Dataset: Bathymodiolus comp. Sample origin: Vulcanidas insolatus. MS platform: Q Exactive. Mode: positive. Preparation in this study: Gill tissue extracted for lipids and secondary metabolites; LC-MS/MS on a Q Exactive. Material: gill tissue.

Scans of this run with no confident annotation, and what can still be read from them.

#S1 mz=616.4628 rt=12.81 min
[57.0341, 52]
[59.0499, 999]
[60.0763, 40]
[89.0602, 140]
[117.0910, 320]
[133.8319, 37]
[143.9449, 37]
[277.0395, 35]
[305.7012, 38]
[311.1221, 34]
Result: Tentatively PPG (10), CC(O)COC(C)COC(C)COC(C)COC(C)COC(C)COC(C)COC(C)COC(C)COC(C)CO (C30H62O11, [M+NH4]+).
Peak formulas, by exact mass: 57.0341 C3H5O+ | 59.0499 C3H7O+ | 89.0602 C4H9O2+ | 117.0910 C6H13O2+
Candidates for C30H62O11 [M+NH4]+, with the chance of each: PPG (10), CC(O)COC(C)COC(C)COC(C)COC(C)COC(C)COC(C)COC(C)COC(C)COC(C)CO: 56% | CC(O)COC(C)COC(C)COC(C)COC(C)COCC(C)OCC(C)OCC(C)OCC(C)OCC(C)O: 6% | something else: 38%

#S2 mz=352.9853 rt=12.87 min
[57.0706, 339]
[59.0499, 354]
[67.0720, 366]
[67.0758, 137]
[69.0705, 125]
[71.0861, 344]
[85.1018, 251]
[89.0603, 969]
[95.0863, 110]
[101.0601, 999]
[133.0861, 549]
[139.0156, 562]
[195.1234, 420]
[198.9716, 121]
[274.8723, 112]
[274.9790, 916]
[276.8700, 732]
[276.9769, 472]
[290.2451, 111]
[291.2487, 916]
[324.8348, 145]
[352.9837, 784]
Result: Fragments with one fitting formula: 133.0861 C6H13O3+, 101.0601 C5H9O2+, 95.0863 C7H11+, 89.0603 C4H9O2+, 85.1018 C6H13+, 71.0861 C5H11+, 69.0705 C5H9+. Often a marker: 133.0861 (polyethylene glycol unit), 89.0603 (polyethylene glycol unit); isomers are possible.

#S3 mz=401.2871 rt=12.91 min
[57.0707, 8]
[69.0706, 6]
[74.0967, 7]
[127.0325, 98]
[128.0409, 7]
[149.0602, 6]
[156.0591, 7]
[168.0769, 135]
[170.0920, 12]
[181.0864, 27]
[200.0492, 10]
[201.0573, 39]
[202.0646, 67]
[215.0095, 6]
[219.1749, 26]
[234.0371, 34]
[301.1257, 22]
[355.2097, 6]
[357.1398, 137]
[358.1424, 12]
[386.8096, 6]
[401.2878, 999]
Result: Fragments with one fitting formula: 168.0769 C7H10N3O2+, 74.0967 C4H12N+.

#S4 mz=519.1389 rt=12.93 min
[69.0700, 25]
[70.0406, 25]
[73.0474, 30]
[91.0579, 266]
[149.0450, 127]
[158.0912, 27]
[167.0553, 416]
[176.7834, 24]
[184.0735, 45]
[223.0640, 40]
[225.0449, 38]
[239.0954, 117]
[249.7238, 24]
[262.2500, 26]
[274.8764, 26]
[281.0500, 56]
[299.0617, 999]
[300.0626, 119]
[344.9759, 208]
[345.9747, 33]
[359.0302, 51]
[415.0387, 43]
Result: Likely siloxane background ion.

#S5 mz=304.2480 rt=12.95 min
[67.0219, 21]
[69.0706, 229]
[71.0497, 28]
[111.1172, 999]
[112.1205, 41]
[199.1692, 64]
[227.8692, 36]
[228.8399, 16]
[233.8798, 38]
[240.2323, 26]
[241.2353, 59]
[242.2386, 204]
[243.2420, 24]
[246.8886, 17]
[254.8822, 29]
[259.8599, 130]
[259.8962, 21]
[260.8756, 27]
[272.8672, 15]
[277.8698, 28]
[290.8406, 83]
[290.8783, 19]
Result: Tentatively 2,2,4-Trimethyl-1,3-pentadienol diisobutyrate, CC(C)C(=O)OCC(C)(C)C(OC(=O)C(C)C)C(C)C (C16H30O4, [M+NH4]+).
Peak formulas, by exact mass: 69.0706 C5H9+ | 111.1172 C8H15+ | 199.1692 C12H23O2+
Candidates for C16H30O4 [M+NH4]+, with the chance of each: 2,2,4-Trimethyl-1,3-pentadienol diisobutyrate, CC(C)C(=O)OCC(C)(C)C(OC(=O)C(C)C)C(C)C: 69% | (3-butanoyloxy-2,2,4-trimethylpentyl) butanoate, CCCC(=O)OCC(C)(C)C(OC(=O)CCC)C(C)C: 5% | something else: 26%

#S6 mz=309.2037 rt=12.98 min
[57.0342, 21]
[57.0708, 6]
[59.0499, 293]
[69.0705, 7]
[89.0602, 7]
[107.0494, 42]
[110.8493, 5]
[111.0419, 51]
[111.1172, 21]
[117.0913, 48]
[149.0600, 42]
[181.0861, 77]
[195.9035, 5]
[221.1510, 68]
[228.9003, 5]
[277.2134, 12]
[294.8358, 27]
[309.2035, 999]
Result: Tentatively 2,2,4-Trimethyl-1,3-pentadienol diisobutyrate, CC(C)C(=O)OCC(C)(C)C(OC(=O)C(C)C)C(C)C (C16H30O4, [M+Na]+).
Peak formulas, by exact mass: 57.0342 C3H5O+ | 59.0499 C3H7O+ | 107.0494 C7H7O+ | 111.0419 C4H8NaO2+ | 111.1172 C8H15+ | 117.0913 C6H13O2+ | 221.1510 C12H22NaO2+ (loss of C4H8O2) | 309.2035 C16H30NaO4+ (precursor)
Candidates for C16H30O4 [M+Na]+, with the chance of each: 2,2,4-Trimethyl-1,3-pentadienol diisobutyrate, CC(C)C(=O)OCC(C)(C)C(OC(=O)C(C)C)C(C)C: 52% | something else: 48%

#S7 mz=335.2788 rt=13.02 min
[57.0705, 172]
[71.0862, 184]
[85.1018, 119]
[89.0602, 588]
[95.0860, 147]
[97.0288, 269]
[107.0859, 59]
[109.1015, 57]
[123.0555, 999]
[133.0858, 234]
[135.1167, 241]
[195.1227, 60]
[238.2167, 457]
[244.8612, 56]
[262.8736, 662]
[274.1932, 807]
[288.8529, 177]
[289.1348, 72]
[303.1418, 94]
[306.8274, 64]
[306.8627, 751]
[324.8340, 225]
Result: Best ion formula, uncertain: C18H39O5+. Some main peaks are unassigned, so the spectrum may be mixed.

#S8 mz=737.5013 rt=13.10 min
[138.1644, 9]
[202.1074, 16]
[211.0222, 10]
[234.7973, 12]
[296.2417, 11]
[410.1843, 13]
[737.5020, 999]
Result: The ion is C36H74NaO13+. Another ion of the same compound would help confirm this.

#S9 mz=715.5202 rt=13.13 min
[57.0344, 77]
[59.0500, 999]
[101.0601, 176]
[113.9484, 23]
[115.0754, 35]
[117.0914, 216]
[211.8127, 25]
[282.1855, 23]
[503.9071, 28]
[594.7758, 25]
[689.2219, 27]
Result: Likely PPG (12), CC(O)COC(C)COC(C)COC(C)COC(C)COC(C)COC(C)COC(C)COC(C)COC(C)COC(C)COC(C)CO (C36H74O13, [M+H]+). Class: Organooxygen compounds.
Peak formulas, by exact mass: 57.0344 C3H5O+ | 59.0500 C3H7O+ | 101.0601 C5H9O2+ | 117.0914 C6H13O2+
Candidates for C36H74O13 [M+H]+, with the chance of each: PPG (12), CC(O)COC(C)COC(C)COC(C)COC(C)COC(C)COC(C)COC(C)COC(C)COC(C)COC(C)COC(C)CO: 90% | something else: 10%

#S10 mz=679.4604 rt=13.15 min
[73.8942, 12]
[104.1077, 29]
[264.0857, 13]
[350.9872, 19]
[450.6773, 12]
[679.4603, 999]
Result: The ion is C33H68NaO12+. Another ion of the same compound would help confirm this.

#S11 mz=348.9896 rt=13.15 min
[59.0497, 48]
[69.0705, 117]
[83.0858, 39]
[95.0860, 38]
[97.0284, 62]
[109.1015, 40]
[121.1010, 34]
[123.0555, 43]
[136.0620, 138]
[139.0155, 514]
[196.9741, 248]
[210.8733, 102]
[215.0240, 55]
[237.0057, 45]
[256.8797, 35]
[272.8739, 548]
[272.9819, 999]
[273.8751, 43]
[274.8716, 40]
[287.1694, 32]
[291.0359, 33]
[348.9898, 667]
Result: The ion is C9H18Cl3NaO4P+.

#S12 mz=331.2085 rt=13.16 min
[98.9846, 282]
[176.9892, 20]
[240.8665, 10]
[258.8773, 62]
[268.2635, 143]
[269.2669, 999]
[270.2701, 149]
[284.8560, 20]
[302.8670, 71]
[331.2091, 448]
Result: The ion is C15H32NaO6+. Another ion of the same compound would help confirm this. Some main peaks are unassigned, so the spectrum may be mixed.

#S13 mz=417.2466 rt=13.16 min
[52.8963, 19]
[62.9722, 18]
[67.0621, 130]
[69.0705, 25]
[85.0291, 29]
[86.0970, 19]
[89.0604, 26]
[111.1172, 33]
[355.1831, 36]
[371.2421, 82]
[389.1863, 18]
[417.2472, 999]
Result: Precursor loses CH2O2 to 371.2421. Fragments with one fitting formula: 111.1172 C8H15+, 89.0604 C4H9O2+, 86.0970 C5H12N+, 85.0291 C4H5O2+, 69.0705 C5H9+. Often a marker: 89.0604 (polyethylene glycol unit); isomers are possible.

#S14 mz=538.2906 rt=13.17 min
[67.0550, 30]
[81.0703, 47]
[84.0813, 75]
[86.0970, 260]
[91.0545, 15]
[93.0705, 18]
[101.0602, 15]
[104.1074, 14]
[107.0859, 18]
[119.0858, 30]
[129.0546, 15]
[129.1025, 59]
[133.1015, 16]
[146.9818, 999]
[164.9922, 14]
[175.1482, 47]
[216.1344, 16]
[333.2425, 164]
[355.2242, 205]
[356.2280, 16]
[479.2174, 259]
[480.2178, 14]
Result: C26H46NNaO7P+; most likely C26H46NO7P as [M+Na]+. No structure assigned. Class: Glycerophospholipids.
Peak formulas, by exact mass: 81.0703 C6H9+ | 84.0813 C5H10N+ | 86.0970 C5H12N+ | 146.9818 C2H5NaO4P+ | 175.1482 C13H19+ | 333.2425 C21H33O3+ | 479.2174 C23H37NaO7P+ (loss of C3H9N)

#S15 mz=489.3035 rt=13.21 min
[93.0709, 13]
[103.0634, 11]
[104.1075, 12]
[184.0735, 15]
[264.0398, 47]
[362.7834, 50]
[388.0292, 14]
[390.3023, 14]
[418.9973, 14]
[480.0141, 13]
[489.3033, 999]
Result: The ion is C23H46NaO9+. Another ion of the same compound would help confirm this.

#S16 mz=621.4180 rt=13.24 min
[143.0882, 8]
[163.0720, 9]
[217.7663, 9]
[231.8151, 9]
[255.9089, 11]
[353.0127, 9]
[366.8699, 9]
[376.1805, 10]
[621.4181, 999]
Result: The ion is C30H62NaO11+. Another ion of the same compound would help confirm this.

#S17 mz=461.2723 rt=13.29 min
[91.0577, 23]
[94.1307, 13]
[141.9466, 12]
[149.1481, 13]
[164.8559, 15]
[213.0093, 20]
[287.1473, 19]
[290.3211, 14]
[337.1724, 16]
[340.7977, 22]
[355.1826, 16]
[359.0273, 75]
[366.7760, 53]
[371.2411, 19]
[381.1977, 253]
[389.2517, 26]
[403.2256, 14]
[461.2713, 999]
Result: Best ion formula, uncertain: C21H42NaO9+. This spectrum alone may not be enough to confirm it.

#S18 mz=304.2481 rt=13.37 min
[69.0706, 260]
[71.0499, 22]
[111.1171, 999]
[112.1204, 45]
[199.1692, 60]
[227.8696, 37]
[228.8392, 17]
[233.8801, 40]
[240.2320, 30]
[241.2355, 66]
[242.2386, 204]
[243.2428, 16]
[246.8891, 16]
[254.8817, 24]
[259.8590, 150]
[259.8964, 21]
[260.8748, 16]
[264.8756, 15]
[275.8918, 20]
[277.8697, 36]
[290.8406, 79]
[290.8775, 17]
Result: Tentatively 2,2,4-Trimethyl-1,3-pentadienol diisobutyrate, CC(C)C(=O)OCC(C)(C)C(OC(=O)C(C)C)C(C)C (C16H30O4, [M+NH4]+).
Peak formulas, by exact mass: 69.0706 C5H9+ | 111.1171 C8H15+ | 199.1692 C12H23O2+
Candidates for C16H30O4 [M+NH4]+, with the chance of each: 2,2,4-Trimethyl-1,3-pentadienol diisobutyrate, CC(C)C(=O)OCC(C)(C)C(OC(=O)C(C)C)C(C)C: 69% | (3-butanoyloxy-2,2,4-trimethylpentyl) butanoate, CCCC(=O)OCC(C)(C)C(OC(=O)CCC)C(C)C: 5% | something else: 26%

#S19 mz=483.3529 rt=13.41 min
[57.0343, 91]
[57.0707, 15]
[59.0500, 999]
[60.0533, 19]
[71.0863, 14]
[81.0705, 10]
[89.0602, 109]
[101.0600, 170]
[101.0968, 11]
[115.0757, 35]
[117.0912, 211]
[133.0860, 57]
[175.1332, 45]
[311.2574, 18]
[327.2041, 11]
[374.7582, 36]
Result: Tentatively PPG (8), CC(O)COC(C)COC(C)COC(C)COC(C)COC(C)COC(C)COC(C)CO (C24H50O9, [M+H]+). Class: Organooxygen compounds.
Peak formulas, by exact mass: 57.0343 C3H5O+ | 59.0500 C3H7O+ | 89.0602 C4H9O2+ | 101.0600 C5H9O2+ | 117.0912 C6H13O2+ | 133.0860 C6H13O3+ | 175.1332 C9H19O3+
Candidates for C24H50O9 [M+H]+, with the chance of each: PPG (8), CC(O)COC(C)COC(C)COC(C)COC(C)COC(C)COC(C)COC(C)CO: 58% | something else: 42%

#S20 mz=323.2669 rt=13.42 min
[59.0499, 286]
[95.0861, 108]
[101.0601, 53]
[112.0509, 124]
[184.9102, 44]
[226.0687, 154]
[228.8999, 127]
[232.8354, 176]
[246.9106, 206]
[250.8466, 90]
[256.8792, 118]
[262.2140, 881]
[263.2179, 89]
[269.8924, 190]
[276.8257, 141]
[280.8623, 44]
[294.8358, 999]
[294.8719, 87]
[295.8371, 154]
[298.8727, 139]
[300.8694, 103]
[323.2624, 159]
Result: Best ion formula, uncertain: C17H36N2NaO2+. Some main peaks are unassigned, so the spectrum may be mixed.

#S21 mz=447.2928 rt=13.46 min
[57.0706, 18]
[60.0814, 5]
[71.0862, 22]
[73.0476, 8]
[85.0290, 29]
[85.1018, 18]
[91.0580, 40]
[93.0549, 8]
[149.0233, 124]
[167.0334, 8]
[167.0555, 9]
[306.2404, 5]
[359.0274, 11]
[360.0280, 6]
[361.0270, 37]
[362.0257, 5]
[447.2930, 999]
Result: Best ion formula, uncertain: C21H44NaO8+. Another ion of the same compound would help confirm this.

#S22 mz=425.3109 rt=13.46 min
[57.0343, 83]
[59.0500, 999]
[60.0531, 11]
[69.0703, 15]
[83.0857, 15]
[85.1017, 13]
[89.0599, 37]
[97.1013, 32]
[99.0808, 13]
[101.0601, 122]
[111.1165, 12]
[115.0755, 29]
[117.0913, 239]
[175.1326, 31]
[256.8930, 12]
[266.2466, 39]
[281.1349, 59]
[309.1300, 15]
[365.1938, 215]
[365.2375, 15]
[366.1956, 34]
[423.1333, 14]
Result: Likely PPG (7), CC(O)COC(C)COC(C)COC(C)COC(C)COC(C)COC(C)CO (C21H44O8, [M+H]+).
Peak formulas, by exact mass: 57.0343 C3H5O+ | 59.0500 C3H7O+ | 101.0601 C5H9O2+ | 117.0913 C6H13O2+
Candidates for C21H44O8 [M+H]+, with the chance of each: PPG (7), CC(O)COC(C)COC(C)COC(C)COC(C)COC(C)COC(C)CO: 70% | something else: 30%
